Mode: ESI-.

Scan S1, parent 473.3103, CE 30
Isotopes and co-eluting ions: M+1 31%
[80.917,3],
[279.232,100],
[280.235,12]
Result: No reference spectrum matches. Candidate ion formulas, none certain: C25H45O8- (score 0.88, explains 62%). Observed at 5.2 min.

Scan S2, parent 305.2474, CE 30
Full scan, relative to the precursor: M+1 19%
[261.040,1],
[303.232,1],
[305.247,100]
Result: Ion formula C20H33O2-; adduct and structure open. Observed at 5.3 min.

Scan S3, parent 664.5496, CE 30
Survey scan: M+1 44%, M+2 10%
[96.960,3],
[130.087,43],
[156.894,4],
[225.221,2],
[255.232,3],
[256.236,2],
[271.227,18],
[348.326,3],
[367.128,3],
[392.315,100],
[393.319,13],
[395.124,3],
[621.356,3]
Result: Ion formula probably C40H74NO6-. (p = 0.51). Observed at 5.4 min.
Peaks:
- 130.087 C6H12NO2-
- 271.227 C16H31O3-
- 392.315 C24H42NO3-

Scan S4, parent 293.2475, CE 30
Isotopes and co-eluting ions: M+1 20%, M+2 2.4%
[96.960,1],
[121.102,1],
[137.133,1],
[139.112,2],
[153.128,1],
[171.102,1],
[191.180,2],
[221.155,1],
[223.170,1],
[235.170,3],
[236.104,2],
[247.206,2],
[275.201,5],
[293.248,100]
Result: Ion formula probably C19H33O2-. (p = 0.81). Observed at 5.3 min.
Peaks:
- 121.102 C9H13-
- 137.133 C10H17-
- 139.112 C9H15O-
- 153.128 C10H17O-
- 191.180 C14H23-
- 221.155 C14H21O2-
- 223.170 C14H23O2-
- 235.170 C15H23O2-
- 247.206 C17H27O-
- 293.248 C19H33O2- (precursor)

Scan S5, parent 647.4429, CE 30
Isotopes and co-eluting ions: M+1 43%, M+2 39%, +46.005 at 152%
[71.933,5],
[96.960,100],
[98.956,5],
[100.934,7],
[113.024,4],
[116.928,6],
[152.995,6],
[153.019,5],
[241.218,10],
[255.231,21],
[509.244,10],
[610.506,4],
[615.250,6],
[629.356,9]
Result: Ion formula probably C38H64O6P-. Another ion of the same compound would help confirm this. Observed at 5.4 min.

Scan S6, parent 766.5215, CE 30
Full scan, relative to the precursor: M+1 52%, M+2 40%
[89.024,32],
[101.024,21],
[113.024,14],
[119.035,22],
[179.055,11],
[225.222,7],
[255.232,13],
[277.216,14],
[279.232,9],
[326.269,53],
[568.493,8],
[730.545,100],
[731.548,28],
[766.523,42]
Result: C40H77ClNO10-; most likely C40H77NO10 as [M+Cl]-. No structure assigned. (p = 0.89). Observed at 5.2 min.
Peaks:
- 89.024 C3H5O3-
- 101.024 C4H5O3-
- 113.024 C5H5O3-
- 119.035 C4H7O4-
- 179.055 C6H11O6-
- 225.222 C15H29O-
- 255.232 C16H31O2-
- 277.216 C18H29O2-
- 279.232 C18H31O2-
- 326.269 C19H36NO3-
- 568.493 C34H66NO5-
- 730.545 C40H76NO10-
- 766.523 C40H77ClNO10- (precursor)

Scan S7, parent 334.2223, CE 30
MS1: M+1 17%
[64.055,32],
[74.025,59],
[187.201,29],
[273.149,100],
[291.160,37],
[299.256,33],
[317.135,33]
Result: Ion formula probably C16H32NO6-. A better scan would help confirm this. Much of the strong signal is not assigned to this ion. Observed at 5.3 min.

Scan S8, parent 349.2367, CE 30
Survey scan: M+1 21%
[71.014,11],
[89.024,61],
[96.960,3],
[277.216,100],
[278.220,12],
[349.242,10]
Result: A weak lead: FA 16:3 ester of 3-hydroxypentanoic acid, C21H34O4, [M-H]-. (p = 0.51). Observed at 5.4 min.
Peaks:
- 71.014 C3H3O2-
- 89.024 C3H5O3-
- 277.216 C18H29O2-

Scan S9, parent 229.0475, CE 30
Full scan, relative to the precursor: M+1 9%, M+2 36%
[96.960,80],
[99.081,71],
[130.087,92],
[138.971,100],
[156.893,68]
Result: Reads as inorganic or metal-containing ion. (p = 0.65). Observed at 5.3 min.

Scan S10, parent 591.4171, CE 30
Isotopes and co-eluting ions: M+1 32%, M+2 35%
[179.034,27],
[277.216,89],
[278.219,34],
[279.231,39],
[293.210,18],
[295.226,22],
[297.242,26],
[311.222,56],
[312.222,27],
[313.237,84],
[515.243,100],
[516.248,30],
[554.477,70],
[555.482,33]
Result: Ion formula probably C36H60ClO4-. Class: Fatty Acyls. Another ion of the same compound would help confirm this. (p = 0.84). Observed at 5.3 min.
Peaks:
- 179.034 C9H7O4-
- 277.216 C18H29O2-
- 279.231 C18H31O2-
- 293.210 C18H29O3-
- 295.226 C18H31O3-
- 297.242 C18H33O3-
- 311.222 C18H31O4-
- 313.237 C18H33O4-

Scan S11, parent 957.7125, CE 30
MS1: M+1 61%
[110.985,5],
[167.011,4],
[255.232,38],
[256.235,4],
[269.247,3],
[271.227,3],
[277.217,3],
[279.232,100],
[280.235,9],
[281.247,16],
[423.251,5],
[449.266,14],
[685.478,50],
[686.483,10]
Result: Ion formula probably C54H102O11P-. (p = 0.59). Observed at 5.4 min.
Peaks:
- 110.985 CH4O4P-
- 255.232 C16H31O2-
- 279.232 C18H31O2-
- 281.247 C18H33O2-
- 449.266 C22H42O7P-
- 685.478 C38H70O8P-

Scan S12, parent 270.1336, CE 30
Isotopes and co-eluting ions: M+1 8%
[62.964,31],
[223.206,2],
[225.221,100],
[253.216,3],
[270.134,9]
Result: Ion formula C14H22O3P-; adduct and structure open. The selected precursor is its M+1 isotope peak. Observed at 5.4 min.

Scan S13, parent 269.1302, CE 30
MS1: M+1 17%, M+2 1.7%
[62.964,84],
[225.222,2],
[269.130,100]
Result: C14H22O3P-; most likely C14H23O3P as [M-H]-. No structure assigned. Class: Benzene and substituted derivatives. (p = 0.90). Observed at 5.4 min.

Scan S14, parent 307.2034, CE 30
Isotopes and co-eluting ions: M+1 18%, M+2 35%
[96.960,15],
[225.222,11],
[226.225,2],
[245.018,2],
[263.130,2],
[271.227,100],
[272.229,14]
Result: Tentatively hydroxyhexadecanoate, CCCCCCCCCCCCCCC(O)C(=O)O or a related isomer (C16H32O3, [M+Cl]-). (p = 0.56). Observed at 5.4 min.
Possible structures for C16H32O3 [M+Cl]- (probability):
- 28% hydroxyhexadecanoate, CCCCCCCCCCCCCCC(O)C(=O)O
- 9% 7-hydroxyhexadecanoic acid, CCCCCCCCCC(O)CCCCCC(=O)O
- 9% 16-hydroxypalmitic acid, O=C(O)CCCCCCCCCCCCCCCO
- 54% other
Peaks:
- 225.222 C15H29O-
- 271.227 C16H31O3-

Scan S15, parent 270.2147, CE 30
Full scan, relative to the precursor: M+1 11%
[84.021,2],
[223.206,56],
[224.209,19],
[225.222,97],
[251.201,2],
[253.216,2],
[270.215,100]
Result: Ion formula C16H29O3-; adduct and structure open. The selected precursor is its M+1 isotope peak. (p = 0.98). Observed at 5.2 min.

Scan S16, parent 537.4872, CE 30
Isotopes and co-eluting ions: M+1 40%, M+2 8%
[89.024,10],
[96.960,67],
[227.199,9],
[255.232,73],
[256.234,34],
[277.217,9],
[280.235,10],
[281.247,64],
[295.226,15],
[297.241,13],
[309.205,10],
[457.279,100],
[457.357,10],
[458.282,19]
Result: Ion formula probably C34H65O4-. Observed at 5.4 min.

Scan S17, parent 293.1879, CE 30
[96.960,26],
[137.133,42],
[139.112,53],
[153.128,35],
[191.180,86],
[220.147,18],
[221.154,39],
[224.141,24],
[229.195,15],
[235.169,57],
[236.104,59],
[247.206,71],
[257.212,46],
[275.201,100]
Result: Ion formula C15H30ClO3-; adduct and structure open. Another ion of the same compound would help confirm this. The spectrum may be mixed. Observed at 5.3 min.

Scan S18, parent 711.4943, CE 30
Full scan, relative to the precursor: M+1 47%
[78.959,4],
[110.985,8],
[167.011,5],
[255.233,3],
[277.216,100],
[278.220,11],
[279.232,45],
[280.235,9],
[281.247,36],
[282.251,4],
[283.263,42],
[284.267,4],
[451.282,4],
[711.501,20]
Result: C40H72O8P-; most likely C40H73O8P as [M-H]-. No structure assigned. Class: Glycerophospholipids. (p = 1.00). Observed at 5.4 min.
Possible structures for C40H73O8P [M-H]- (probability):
- 30% CCC=CCC=CCC=CCCCCCCCC(=O)OC(COC(=O)CCCCCCCCCCCCCCCCC)COP(=O)(O)OC
- 70% other
Peaks:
- 110.985 CH4O4P-
- 167.011 C4H8O5P-
- 277.216 C18H29O2-
- 279.232 C18H31O2-
- 281.247 C18H33O2-
- 283.263 C18H35O2-
- 451.282 C22H44O7P-
- 711.501 C40H72O8P- (precursor)

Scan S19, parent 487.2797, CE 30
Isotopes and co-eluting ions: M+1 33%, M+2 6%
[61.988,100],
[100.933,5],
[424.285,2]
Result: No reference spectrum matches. Candidate ion formulas, none certain: C27H39N2O6- (score 0.83, explains 76%). Observed at 5.3 min.

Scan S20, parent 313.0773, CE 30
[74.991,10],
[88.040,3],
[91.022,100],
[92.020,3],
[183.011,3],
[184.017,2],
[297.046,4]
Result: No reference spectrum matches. Candidate ion formulas, none certain: C11H21O6S2- (score 0.43, explains 63%). Observed at 5.3 min.

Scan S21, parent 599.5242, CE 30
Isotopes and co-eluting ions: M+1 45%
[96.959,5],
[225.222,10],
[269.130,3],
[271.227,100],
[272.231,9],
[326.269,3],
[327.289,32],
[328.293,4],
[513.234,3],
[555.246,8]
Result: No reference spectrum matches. Candidate ion formulas, none certain: C36H71O6- (score 0.78, explains 48%). Under C36H71O6-: main product ions: 327.289 C20H39O3-, 271.227 C16H31O3-, 225.222 C15H29O-. Observed at 5.4 min.

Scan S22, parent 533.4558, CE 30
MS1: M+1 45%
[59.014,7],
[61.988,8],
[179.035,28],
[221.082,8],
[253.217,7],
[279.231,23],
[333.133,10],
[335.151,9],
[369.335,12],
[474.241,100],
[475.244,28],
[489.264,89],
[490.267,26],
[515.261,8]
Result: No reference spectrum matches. Formula: undetermined. Small ions: 59.014 C2H3O2-. Observed at 5.3 min.

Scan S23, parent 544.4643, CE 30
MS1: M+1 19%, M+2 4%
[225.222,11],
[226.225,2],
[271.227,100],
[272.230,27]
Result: Ion formula C32H63O6-; adduct and structure open. The selected precursor is its M+1 isotope peak. (p = 0.98). Observed at 5.4 min.

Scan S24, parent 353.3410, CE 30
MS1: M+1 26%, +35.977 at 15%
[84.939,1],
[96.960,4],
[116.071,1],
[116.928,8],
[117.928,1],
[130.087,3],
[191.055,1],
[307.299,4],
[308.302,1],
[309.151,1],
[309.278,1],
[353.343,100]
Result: Ion formula probably C23H45O2-. Observed at 5.3 min.

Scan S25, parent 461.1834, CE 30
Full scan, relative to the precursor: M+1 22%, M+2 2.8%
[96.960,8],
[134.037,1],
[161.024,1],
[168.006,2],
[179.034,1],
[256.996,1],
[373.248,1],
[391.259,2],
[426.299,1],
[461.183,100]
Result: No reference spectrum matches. Candidate ion formulas, none certain: C21H33O9S- (score 0.28, explains 71%). Observed at 5.4 min.

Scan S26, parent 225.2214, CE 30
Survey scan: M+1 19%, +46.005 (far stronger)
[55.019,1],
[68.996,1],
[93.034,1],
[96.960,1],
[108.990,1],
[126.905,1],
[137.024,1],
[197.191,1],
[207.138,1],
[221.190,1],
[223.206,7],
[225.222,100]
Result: C15H29O-; most likely C15H30O as [M-H]-. No structure assigned. Observed at 5.4 min.

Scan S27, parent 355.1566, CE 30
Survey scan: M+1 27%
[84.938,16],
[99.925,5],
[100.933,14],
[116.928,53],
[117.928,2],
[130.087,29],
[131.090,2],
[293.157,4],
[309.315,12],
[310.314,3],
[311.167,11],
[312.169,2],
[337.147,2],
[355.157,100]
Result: Ion formula probably C18H27O5S-. Another ion of the same compound would help confirm this. Observed at 5.4 min.

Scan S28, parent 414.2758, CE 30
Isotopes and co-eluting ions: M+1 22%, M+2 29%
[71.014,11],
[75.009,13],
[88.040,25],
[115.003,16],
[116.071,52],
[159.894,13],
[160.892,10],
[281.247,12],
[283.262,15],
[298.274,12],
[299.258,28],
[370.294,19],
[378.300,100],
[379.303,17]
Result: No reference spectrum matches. Candidate ion formulas, none certain: C23H41ClNO3- (score 0.12, explains 63%). Precursor loses HCl to 378.300. Small ions: 116.071 C5H10NO2-, 115.003 C4H3O4-, 88.040 C3H6NO2-, 75.009 C2H3O3-, 71.014 C3H3O2-. Observed at 5.3 min.

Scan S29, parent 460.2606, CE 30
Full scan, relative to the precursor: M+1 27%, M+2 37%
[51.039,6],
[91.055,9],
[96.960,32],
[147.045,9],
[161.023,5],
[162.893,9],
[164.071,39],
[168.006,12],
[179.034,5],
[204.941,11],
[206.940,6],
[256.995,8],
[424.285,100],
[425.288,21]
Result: C27H39ClNO3-; most likely C27H39NO3 as [M+Cl]-. No structure assigned. (p = 0.94). Observed at 5.3 min.
Peaks:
- 91.055 C7H7-
- 147.045 C9H7O2-
- 161.023 C9H5O3-
- 164.071 C9H10NO2-
- 424.285 C27H38NO3-

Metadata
Species: Medicago sativa (alfalfa silage)
MS platform: Thermo Orbitrap Exploris 120
Study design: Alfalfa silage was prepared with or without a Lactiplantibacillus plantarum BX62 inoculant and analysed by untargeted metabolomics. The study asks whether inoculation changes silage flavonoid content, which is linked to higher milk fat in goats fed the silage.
Preparation in this study: Freeze-dried silage extracted with methanol:acetonitrile:water (2:2:1) with internal standards, sonicated. Kinetex C18 UPLC, Orbitrap Exploris 120, positive and negative ESI, data-dependent MS/MS.
Material: alfalfa silage
Treatment: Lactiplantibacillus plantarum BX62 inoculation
Method: negative mode
Sample metadata: factor: BX62 inoculation
Dataset: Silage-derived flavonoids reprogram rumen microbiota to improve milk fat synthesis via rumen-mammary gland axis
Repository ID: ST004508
